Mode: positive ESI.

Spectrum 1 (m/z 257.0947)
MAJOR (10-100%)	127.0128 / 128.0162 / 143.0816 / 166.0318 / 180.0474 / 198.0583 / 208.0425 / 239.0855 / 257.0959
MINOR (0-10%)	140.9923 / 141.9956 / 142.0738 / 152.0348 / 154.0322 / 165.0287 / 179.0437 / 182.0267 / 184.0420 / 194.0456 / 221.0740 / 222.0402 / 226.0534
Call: Reads as iron adduct ion (FeC10H21N2O2+). Confidence 0.86. Retention time: 124 s.

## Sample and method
Organism or sample type: Mus musculus
Mass spectrometer: Q Exactive Plus
Preparation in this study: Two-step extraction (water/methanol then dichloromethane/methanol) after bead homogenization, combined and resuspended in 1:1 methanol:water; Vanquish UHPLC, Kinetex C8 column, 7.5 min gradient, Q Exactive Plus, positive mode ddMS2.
Latitude and longitude as deposited: 35.19 N, 97.44 W
Extract: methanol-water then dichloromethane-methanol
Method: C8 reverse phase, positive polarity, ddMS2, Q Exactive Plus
Treatment: influenza A virus infection
Material: plasma
Health: influenza
Dataset: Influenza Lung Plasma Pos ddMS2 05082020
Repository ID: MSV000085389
